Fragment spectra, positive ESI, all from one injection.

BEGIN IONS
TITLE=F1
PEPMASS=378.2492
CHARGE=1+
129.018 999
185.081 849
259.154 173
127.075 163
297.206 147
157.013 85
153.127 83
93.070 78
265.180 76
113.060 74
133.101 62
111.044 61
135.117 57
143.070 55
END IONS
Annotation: Tentatively Tributyl citrate, CCCCOC(=O)CC(O)(CC(=O)OCCCC)C(=O)OCCCC (C18H32O7, [M+NH4]+). Likely class: Carboxylic acids and derivatives. It comes off at 10.6 min.
Peaks:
- 297.206 C17H29O4+
- 265.180 C16H25O3+
- 259.154 C13H23O5+
- 185.081 C9H13O4+
- 157.013 C6H5O5+
- 153.127 C10H17O+
- 143.070 C7H11O3+
- 135.117 C10H15+
- 129.018 C5H5O4+
- 127.075 C7H11O2+
- 113.060 C6H9O2+
- 111.044 C6H7O2+
- 93.070 C7H9+
Candidates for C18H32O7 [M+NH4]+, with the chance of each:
- Tributyl citrate, CCCCOC(=O)CC(O)(CC(=O)OCCCC)C(=O)OCCCC 0.58
- tris(2-methylpropyl) 2-hydroxypropane-1,2,3-tricarboxylate, CC(C)COC(=O)CC(O)(CC(=O)OCC(C)C)C(=O)OCC(C)C 0.10
- CCCCOC(=O)CC(O)(CC(=O)OCC(C)C)C(=O)OCC(C)C 0.04
- other 0.28

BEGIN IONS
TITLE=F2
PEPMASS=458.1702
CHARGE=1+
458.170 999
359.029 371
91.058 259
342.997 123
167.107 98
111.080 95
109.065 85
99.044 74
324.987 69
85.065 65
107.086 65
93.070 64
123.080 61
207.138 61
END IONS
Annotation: Likely siloxane background ion. This scan alone may not settle the call. It comes off at 9.7 min.

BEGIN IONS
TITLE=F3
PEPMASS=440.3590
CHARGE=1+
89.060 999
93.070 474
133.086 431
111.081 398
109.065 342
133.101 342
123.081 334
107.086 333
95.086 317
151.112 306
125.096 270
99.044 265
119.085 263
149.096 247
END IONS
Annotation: C22H50NO7+; most likely C22H46O7 as [M+NH4]+. No structure assigned. Likely class: Organooxygen compounds. This scan alone may not settle the call. It comes off at 10.4 min.
Peaks:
- 151.112 C10H15O+
- 125.096 C8H13O+
- 119.085 C9H11+
- 111.081 C7H11O+
- 109.065 C7H9O+
- 107.086 C8H11+
- 99.044 C5H7O2+
- 95.086 C7H11+
- 93.070 C7H9+
- 89.060 C4H9O2+
Candidates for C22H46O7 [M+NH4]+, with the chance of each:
- CCCCCCCCCCOCCOCCOCCOCCOCCOCCO 0.41
- CC(C)CCCCCCCOCCOCCOCCOCCOCCOCCO 0.05
- other 0.54

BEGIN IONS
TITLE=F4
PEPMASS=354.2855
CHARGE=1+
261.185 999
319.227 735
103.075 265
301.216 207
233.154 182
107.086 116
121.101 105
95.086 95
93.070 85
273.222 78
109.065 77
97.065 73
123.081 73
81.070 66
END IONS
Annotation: Fragments with one fitting formula: 109.065 C7H9O+, 107.086 C8H11+, 103.075 C5H11O2+, 97.065 C6H9O+, 95.086 C7H11+, 93.070 C7H9+, 81.070 C6H9+. No confident formula. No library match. It comes off at 9.9 min.

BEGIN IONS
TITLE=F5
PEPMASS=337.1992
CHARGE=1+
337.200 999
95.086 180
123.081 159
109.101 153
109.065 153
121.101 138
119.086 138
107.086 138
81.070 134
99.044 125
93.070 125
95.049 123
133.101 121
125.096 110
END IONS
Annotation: C17H30NaO5+; most likely C17H30O5 as [M+Na]+. No structure assigned. This ion alone may not settle the call. It comes off at 10.1 min.
Peaks:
- 337.200 C17H30NaO5+ precursor
- 125.096 C8H13O+
- 119.086 C9H11+
- 109.101 C8H13+
- 109.065 C7H9O+
- 107.086 C8H11+
- 99.044 C5H7O2+
- 95.086 C7H11+
- 95.049 C6H7O+
- 93.070 C7H9+
- 81.070 C6H9+

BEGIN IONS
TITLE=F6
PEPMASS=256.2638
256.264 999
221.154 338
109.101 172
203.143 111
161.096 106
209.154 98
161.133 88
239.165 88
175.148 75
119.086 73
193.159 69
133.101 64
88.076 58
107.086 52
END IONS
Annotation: Best ion formula, uncertain: C16H34NO+. It comes off at 9.3 min.

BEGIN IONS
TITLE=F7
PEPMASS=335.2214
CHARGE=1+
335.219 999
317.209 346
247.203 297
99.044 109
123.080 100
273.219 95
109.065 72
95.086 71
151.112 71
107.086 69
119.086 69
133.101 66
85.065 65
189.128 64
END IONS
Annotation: C18H32NaO4+; most likely C18H32O4 as [M+Na]+. No structure assigned. It comes off at 9.6 min.
Peaks:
- 335.219 C18H32NaO4+ precursor
- 317.209 C18H30NaO3+
- 273.219 C17H30NaO+
- 247.203 C15H28NaO+
- 151.112 C10H15O+
- 119.086 C9H11+
- 109.065 C7H9O+
- 107.086 C8H11+
- 99.044 C5H7O2+
- 95.086 C7H11+
- 85.065 C5H9O+

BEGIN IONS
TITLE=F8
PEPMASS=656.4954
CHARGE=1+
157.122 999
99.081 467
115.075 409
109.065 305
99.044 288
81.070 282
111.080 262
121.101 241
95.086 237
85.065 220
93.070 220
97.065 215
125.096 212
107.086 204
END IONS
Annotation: C33H70NO11+; most likely C33H66O11 as [M+NH4]+. No structure assigned. It comes off at 10.5 min.
Peaks:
- 157.122 C9H17O2+
- 125.096 C8H13O+
- 115.075 C6H11O2+
- 111.080 C7H11O+
- 109.065 C7H9O+
- 107.086 C8H11+
- 99.081 C6H11O+
- 99.044 C5H7O2+
- 97.065 C6H9O+
- 95.086 C7H11+
- 93.070 C7H9+
- 85.065 C5H9O+
- 81.070 C6H9+
Candidates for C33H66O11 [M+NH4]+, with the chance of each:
- C=CCOCC(C)OCC(C)OCC(C)OCC(C)OCC(C)OCC(C)OCC(C)OCC(C)OCC(C)OCC(C)O (in silico) 0.07
- C=CCOC(C)COC(C)COC(C)COC(C)COC(C)COC(C)COC(C)COC(C)COC(C)COC(C)CO (in silico) 0.04
- other 0.89

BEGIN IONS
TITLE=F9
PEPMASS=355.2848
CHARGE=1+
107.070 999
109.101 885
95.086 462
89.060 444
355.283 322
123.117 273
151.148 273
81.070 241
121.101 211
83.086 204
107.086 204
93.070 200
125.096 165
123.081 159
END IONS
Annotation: Tentatively the lipid MG 18:2 (C21H38O4, [M+H]+). It comes off at 10.4 min.
Peaks:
- 355.283 C21H39O4+ precursor
- 151.148 C11H19+
- 125.096 C8H13O+
- 123.117 C9H15+
- 109.101 C8H13+
- 107.086 C8H11+
- 107.070 C4H11O3+
- 95.086 C7H11+
- 93.070 C7H9+
- 83.086 C6H11+
- 81.070 C6H9+

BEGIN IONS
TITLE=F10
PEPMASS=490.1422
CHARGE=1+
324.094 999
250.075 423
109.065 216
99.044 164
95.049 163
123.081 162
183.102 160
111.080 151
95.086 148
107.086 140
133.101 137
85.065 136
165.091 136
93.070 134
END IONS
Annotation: Fragments with one fitting formula: 111.080 C7H11O+, 109.065 C7H9O+, 107.086 C8H11+, 99.044 C5H7O2+, 95.086 C7H11+, 95.049 C6H7O+, 93.070 C7H9+, 85.065 C5H9O+. Ranked ion formulas (unconfirmed): C27H25NO6P+ 0.21. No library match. It comes off at 10.0 min.

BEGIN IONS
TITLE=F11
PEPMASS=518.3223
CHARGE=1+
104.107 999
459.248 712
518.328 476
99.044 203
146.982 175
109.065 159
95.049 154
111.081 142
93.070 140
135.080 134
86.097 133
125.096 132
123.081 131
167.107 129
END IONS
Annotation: Tentatively the lipid LPC 16:0 (C24H50NO7P, [M+Na]+). It comes off at 10.2 min.
Peaks:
- 459.248 C21H41NaO7P+
- 167.107 C10H15O2+
- 146.982 C2H5NaO4P+
- 125.096 C8H13O+
- 111.081 C7H11O+
- 109.065 C7H9O+
- 104.107 C5H14NO+
- 99.044 C5H7O2+
- 95.049 C6H7O+
- 93.070 C7H9+
- 86.097 C5H12N+

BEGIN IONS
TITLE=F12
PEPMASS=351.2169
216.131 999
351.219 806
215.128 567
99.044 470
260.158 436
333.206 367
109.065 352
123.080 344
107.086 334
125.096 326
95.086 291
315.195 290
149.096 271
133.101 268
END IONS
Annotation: Composition C20H31O5+; not identified further. This scan alone may not settle the call. It comes off at 9.4 min.
Peaks:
- 351.219 C20H31O5+ precursor
- 333.206 C20H29O4+
- 315.195 C20H27O3+
- 215.128 C11H19O4+
- 125.096 C8H13O+
- 109.065 C7H9O+
- 107.086 C8H11+
- 99.044 C5H7O2+
- 95.086 C7H11+

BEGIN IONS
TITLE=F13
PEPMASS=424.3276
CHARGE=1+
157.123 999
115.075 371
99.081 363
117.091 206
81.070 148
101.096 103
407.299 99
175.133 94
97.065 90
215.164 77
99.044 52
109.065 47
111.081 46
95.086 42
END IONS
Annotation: [M+NH4]+ of C21H42O7; a weak lead is C=CCOCC(C)OCC(C)OCC(C)OCC(C)OCC(C)OCC(C)O or something close to it. Likely class: Organooxygen compounds. It comes off at 9.2 min.
Peaks:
- 407.299 C21H43O7+
- 215.164 C12H23O3+
- 175.133 C9H19O3+
- 157.123 C9H17O2+
- 117.091 C6H13O2+
- 115.075 C6H11O2+
- 111.081 C7H11O+
- 109.065 C7H9O+
- 101.096 C6H13O+
- 99.081 C6H11O+
- 99.044 C5H7O2+
- 97.065 C6H9O+
- 95.086 C7H11+
- 81.070 C6H9+
Candidates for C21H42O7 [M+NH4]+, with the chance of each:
- C=CCOCC(C)OCC(C)OCC(C)OCC(C)OCC(C)OCC(C)O 0.41
- other 0.59

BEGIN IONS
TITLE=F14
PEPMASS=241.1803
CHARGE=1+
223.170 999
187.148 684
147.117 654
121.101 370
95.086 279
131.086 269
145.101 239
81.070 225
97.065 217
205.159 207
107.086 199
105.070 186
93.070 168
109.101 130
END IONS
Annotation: Tentatively the lipid FA 14:2;O (C14H24O3, [M+H]+). It comes off at 9.1 min.
Peaks:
- 223.170 C14H23O2+
- 205.159 C14H21O+
- 187.148 C14H19+
- 147.117 C11H15+
- 131.086 C10H11+
- 109.101 C8H13+
- 107.086 C8H11+
- 105.070 C8H9+
- 97.065 C6H9O+
- 95.086 C7H11+
- 93.070 C7H9+
- 81.070 C6H9+

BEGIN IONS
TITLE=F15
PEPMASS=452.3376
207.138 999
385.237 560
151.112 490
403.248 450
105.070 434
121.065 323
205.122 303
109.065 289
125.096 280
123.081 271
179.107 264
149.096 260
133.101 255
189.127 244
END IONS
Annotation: Best ion formula, uncertain: C26H46NO5+. It comes off at 10.5 min.
Peaks:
- 207.138 C13H19O2+
- 205.122 C13H17O2+
- 189.127 C13H17O+
- 179.107 C11H15O2+
- 151.112 C10H15O+
- 125.096 C8H13O+
- 121.065 C8H9O+
- 109.065 C7H9O+
- 105.070 C8H9+

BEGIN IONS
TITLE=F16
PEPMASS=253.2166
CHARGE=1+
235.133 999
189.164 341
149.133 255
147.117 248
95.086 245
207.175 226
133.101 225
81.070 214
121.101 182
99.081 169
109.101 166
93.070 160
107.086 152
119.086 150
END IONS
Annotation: Composition C16H29O2+; not identified further. It comes off at 10.3 min.
Peaks:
- 207.175 C14H23O+
- 189.164 C14H21+
- 149.133 C11H17+
- 119.086 C9H11+
- 109.101 C8H13+
- 107.086 C8H11+
- 99.081 C6H11O+
- 95.086 C7H11+
- 93.070 C7H9+
- 81.070 C6H9+

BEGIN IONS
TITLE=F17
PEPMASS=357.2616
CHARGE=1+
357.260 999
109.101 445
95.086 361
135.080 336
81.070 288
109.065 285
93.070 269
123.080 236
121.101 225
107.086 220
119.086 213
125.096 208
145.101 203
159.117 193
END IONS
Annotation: C18H38NaO5+; most likely C18H38O5 as [M+Na]+. No structure assigned. Likely class: Organooxygen compounds. This ion alone may not settle the call. It comes off at 10.4 min.
Peaks:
- 357.260 C18H38NaO5+ precursor
- 159.117 C12H15+
- 125.096 C8H13O+
- 119.086 C9H11+
- 109.101 C8H13+
- 109.065 C7H9O+
- 107.086 C8H11+
- 95.086 C7H11+
- 93.070 C7H9+
- 81.070 C6H9+

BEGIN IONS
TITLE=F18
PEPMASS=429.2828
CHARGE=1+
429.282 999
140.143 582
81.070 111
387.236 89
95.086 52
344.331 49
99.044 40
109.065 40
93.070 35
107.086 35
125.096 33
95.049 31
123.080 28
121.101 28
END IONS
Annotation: Composition C21H42NaO7+; not identified further. This ion alone may not settle the call. It comes off at 9.3 min.

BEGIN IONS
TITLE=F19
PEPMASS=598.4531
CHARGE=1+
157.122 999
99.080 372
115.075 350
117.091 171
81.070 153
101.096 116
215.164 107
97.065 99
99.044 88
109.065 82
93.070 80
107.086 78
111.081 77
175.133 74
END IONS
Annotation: C30H64NO10+; most likely C30H60O10 as [M+NH4]+. No structure assigned. It comes off at 10.3 min.
Peaks:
- 215.164 C12H23O3+
- 175.133 C9H19O3+
- 157.122 C9H17O2+
- 117.091 C6H13O2+
- 115.075 C6H11O2+
- 111.081 C7H11O+
- 109.065 C7H9O+
- 107.086 C8H11+
- 101.096 C6H13O+
- 99.080 C6H11O+
- 99.044 C5H7O2+
- 97.065 C6H9O+
- 93.070 C7H9+
- 81.070 C6H9+
Candidates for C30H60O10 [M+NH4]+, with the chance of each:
- C=CCOCC(C)OCC(C)OCC(C)OCC(C)OCC(C)OCC(C)OCC(C)OCC(C)OCC(C)O (in silico) 0.09
- 1,5,9,13,17,21,25,29,33,37-decaoxacyclotetracontane, C1COCCCOCCCOCCCOCCCOCCCOCCCOCCCOCCCOCCCOC1 0.05
- C=CCOC(C)COC(C)COC(C)COC(C)COC(C)COC(C)COC(C)COC(C)COC(C)CO (in silico) 0.03
- other 0.83

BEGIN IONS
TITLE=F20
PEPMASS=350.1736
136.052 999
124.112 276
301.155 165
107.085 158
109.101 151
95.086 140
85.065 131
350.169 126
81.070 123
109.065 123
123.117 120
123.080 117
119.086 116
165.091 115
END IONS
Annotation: Fragments with one fitting formula: 165.091 C10H13O2+, 124.112 C8H14N+, 123.117 C9H15+, 119.086 C9H11+, 109.101 C8H13+, 109.065 C7H9O+, 107.085 C8H11+, 95.086 C7H11+, 85.065 C5H9O+, 81.070 C6H9+. No confident formula. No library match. It comes off at 10.3 min.

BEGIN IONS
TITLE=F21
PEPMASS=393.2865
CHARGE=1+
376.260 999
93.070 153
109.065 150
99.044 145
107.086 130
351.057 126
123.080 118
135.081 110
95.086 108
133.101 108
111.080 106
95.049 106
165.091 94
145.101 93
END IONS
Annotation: Best ion formula, uncertain: C21H37N4O3+. This scan alone may not settle the call. It comes off at 9.5 min.
Peaks:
- 376.260 C21H34N3O3+
- 165.091 C10H13O2+
- 111.080 C7H11O+
- 109.065 C7H9O+
- 107.086 C8H11+
- 99.044 C5H7O2+
- 95.086 C7H11+
- 95.049 C6H7O+
- 93.070 C7H9+

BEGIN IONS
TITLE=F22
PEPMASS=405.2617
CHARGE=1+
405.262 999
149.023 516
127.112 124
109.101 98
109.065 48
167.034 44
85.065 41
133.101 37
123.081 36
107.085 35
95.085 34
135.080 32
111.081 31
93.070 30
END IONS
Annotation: [M+Na]+ of C22H38O5; a weak lead is Triton X-45(n=4), CC(C)(C)CC(C)(C)c1ccc(OCCOCCOCCOCCO)cc1 or something close to it. Likely class: Benzene and substituted derivatives. This ion alone may not settle the call. It comes off at 10.5 min.
Peaks:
- 405.262 C22H38NaO5+ precursor
- 167.034 C8H7O4+
- 149.023 C8H5O3+
- 127.112 C8H15O+
- 111.081 C7H11O+
- 109.101 C8H13+
- 109.065 C7H9O+
- 107.085 C8H11+
- 95.085 C7H11+
- 93.070 C7H9+
- 85.065 C5H9O+

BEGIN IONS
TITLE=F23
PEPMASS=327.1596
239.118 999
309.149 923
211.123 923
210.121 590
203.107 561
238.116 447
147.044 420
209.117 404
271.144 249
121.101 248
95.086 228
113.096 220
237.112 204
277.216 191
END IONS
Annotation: Neutral losses: H2O to 309.149. Fragments with one fitting formula: 113.096 C7H13O+, 95.086 C7H11+. No confident formula. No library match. It comes off at 10.1 min.

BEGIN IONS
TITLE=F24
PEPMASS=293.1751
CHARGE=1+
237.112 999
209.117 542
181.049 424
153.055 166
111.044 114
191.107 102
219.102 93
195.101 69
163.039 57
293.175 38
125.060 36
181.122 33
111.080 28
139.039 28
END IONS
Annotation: C17H25O4+; most likely C17H24O4 as [M+H]+. No structure assigned. It comes off at 10.1 min.
Peaks:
- 293.175 C17H25O4+ precursor
- 237.112 C13H17O4+
- 219.102 C13H15O3+
- 209.117 C12H17O3+
- 195.101 C11H15O3+
- 191.107 C12H15O2+
- 181.049 C9H9O4+
- 163.039 C9H7O3+
- 153.055 C8H9O3+
- 111.044 C6H7O2+

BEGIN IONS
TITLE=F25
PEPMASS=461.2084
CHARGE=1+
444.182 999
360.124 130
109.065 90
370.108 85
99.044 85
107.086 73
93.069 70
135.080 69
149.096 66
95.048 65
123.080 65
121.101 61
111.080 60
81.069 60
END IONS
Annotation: Neutral losses: NH3 to 444.182. Fragments with one fitting formula: 111.080 C7H11O+, 109.065 C7H9O+, 107.086 C8H11+, 99.044 C5H7O2+. Ranked ion formulas (unconfirmed): C19H35N4O5P2+ 0.10. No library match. It comes off at 9.7 min.

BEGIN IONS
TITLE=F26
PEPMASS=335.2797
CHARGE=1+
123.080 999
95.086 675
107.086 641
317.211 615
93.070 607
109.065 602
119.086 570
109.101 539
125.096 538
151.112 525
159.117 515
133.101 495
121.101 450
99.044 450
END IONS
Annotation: C18H39O5+; most likely C18H38O5 as [M+H]+. No structure assigned. Likely class: Organooxygen compounds. This scan alone may not settle the call. It comes off at 10.3 min.
Peaks:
- 159.117 C12H15+
- 151.112 C10H15O+
- 125.096 C8H13O+
- 119.086 C9H11+
- 109.101 C8H13+
- 109.065 C7H9O+
- 107.086 C8H11+
- 99.044 C5H7O2+
- 95.086 C7H11+
- 93.070 C7H9+
Candidates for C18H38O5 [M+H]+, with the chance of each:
- 2-[2-[2-(2-decoxyethoxy)ethoxy]ethoxy]ethanol, CCCCCCCCCCOCCOCCOCCOCCO 0.30
- 2-[2-[2-[2-(3-methylnonoxy)ethoxy]ethoxy]ethoxy]ethanol, CCCCCCC(C)CCOCCOCCOCCOCCO 0.06
- 2-[2-[2-[2-(8-methylnonoxy)ethoxy]ethoxy]ethoxy]ethanol, CC(C)CCCCCCCOCCOCCOCCOCCO 0.05
- 2-[2-[2-[2-(7-methylnonoxy)ethoxy]ethoxy]ethoxy]ethanol, CCC(C)CCCCCCOCCOCCOCCOCCO 0.03
- other 0.56

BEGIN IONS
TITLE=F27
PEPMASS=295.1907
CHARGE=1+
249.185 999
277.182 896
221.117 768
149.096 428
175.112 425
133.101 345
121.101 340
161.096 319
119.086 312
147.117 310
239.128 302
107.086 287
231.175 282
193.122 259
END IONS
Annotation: C17H27O4+; most likely C17H26O4 as [M+H]+. No structure assigned. It comes off at 10.6 min.
Peaks:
- 249.185 C16H25O2+
- 239.128 C13H19O4+
- 231.175 C16H23O+
- 221.117 C13H17O3+
- 193.122 C12H17O2+
- 175.112 C12H15O+
- 161.096 C11H13O+
- 147.117 C11H15+
- 119.086 C9H11+
- 107.086 C8H11+

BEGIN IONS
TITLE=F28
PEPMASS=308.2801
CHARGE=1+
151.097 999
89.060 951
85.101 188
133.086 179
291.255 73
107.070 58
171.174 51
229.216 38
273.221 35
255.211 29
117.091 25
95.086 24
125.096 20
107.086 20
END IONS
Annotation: [M+NH4]+ of C16H34O4; a weak lead is 2-[2-(2-decoxyethoxy)ethoxy]ethanol, CCCCCCCCCCOCCOCCOCCO or something close to it. Likely class: Organooxygen compounds. It comes off at 10.4 min.
Peaks:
- 151.097 C6H15O4+
- 107.070 C4H11O3+
- 85.101 C6H13+
Candidates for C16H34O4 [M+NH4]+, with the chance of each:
- 2-[2-(2-decoxyethoxy)ethoxy]ethanol, CCCCCCCCCCOCCOCCOCCO 0.56
- 2-[2-[2-(8-methylnonoxy)ethoxy]ethoxy]ethanol, CC(C)CCCCCCCOCCOCCOCCO 0.11
- other 0.33

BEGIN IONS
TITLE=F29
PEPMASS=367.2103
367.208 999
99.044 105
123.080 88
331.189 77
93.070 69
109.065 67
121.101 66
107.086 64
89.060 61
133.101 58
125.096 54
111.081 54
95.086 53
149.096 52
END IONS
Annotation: Neutral losses: 2 H2O to 331.189. Fragments with one fitting formula: 125.096 C8H13O+, 111.081 C7H11O+, 109.065 C7H9O+, 107.086 C8H11+, 99.044 C5H7O2+, 95.086 C7H11+, 93.070 C7H9+, 89.060 C4H9O2+. No confident formula. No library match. It comes off at 9.6 min.

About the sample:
Source given for the study: environmental samples
Instrument: Q Exactive
Preparation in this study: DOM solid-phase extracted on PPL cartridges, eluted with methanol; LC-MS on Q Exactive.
Run details: material: seawater dissolved organic matter (PPL extract); setting: water depth 12 m; extract: PPL solid-phase extraction, methanol
Dataset: DOM - Patagonia Fjord
Keywords: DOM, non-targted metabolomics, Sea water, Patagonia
